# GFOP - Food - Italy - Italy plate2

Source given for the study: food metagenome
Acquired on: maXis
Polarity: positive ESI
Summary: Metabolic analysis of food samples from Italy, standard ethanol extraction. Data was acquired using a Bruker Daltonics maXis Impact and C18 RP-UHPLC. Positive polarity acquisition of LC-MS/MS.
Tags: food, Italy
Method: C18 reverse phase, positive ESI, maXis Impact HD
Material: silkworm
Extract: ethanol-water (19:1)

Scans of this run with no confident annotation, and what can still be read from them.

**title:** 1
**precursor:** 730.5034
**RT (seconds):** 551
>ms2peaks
184.073: 632 (C5H15NO4P+)
185.077: 38
239.238: 35
259.205: 75 (C18H27O+)
302.248: 36
313.274: 53 (C19H37O3+)
315.232: 105 (C21H31O2+)
571.473: 999 (C37H63O4+ (C2H10NO5P lost))
572.476: 441
573.477: 75
Annotation: Tentative composition C39H73NO9P+. (p = 0.65)

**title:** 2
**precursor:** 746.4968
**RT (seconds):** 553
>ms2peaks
184.073: 917 (C5H15NO4P+)
259.206: 123 (C18H27O+)
313.273: 249 (C19H37O3+)
315.233: 93 (C21H31O2+)
571.471: 999 (C37H63O4+ (C2H10NO6P lost))
572.474: 425
573.481: 115
587.463: 163
588.471: 107 (C37H64O5+•)
670.446: 96 (C36H65NO8P+ (C3H8O2 lost))
Annotation: Tentatively the lipid PS 33:2 (C39H72NO10P, [M+H]+). (p = 0.65)

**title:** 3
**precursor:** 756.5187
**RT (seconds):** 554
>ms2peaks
184.073: 432 (C5H15NO4P+)
259.206: 75 (C18H27O+)
315.232: 76 (C21H31O2+)
594.452: 77
595.471: 76
597.488: 999
598.491: 552
599.497: 112
613.483: 122 (C39H65O5+ (C2H10NO4P lost))
613.552: 94
Annotation: Tentative composition C41H75NO9P+. (p = 0.65)

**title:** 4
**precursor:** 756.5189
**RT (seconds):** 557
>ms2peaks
184.073: 55 (C5H15NO4P+)
259.205: 96 (C18H27O+)
265.252: 49 (C18H33O+)
302.248: 43 (C20H32NO+)
315.232: 103 (C21H31O2+)
333.242: 32
339.290: 42 (C21H39O3+)
597.488: 999
598.491: 423
599.493: 94
Annotation: Tentative composition C41H75NO9P+. (p = 0.65)

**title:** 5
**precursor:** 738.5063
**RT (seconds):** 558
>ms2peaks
119.085: 40
184.073: 201 (C5H15NO4P+)
259.205: 76 (C18H27O+)
265.253: 58 (C18H33O+)
302.248: 60 (C20H32NO+)
315.233: 104 (C21H31O2+)
339.288: 45 (C21H39O3+)
597.487: 999 (C39H65O4+ (C2H8NO4P lost))
598.492: 418
599.495: 94
Annotation: Tentative composition C41H73NO8P+. Likely class: Glycerophospholipids. (p = 0.90)

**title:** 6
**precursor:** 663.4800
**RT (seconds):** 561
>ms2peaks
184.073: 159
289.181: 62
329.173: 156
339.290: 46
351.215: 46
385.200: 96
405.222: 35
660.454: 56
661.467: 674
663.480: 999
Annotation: Tentative formulas, best first: C37H68NaO8+ (84% of fragment height). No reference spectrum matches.

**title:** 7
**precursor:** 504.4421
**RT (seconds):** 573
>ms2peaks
196.206: 88 (C13H26N+)
208.206: 999 (C14H26N+)
209.209: 159
226.217: 166 (C14H28NO+)
227.221: 24
Annotation: Tentatively the lipid Cer 32:4;O2 (C32H57NO3, [M+H]+). (p = 0.60)

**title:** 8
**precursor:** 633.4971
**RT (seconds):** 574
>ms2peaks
208.206: 726 (C14H26N+)
209.209: 110
308.295: 239 (C20H38NO+)
309.297: 44
474.467: 826 (C32H60NO+ (C2H10NO5P lost))
475.471: 307
492.478: 999 (C32H62NO2+ (C2H8NO4P lost))
493.481: 362
494.485: 58
572.444: 53 (C32H63NO5P+ (C2H7NO lost))
Annotation: Probably PE-Cer 32:1;O2, C34H69N2O6P, as [M+H]+. (p = 0.72)
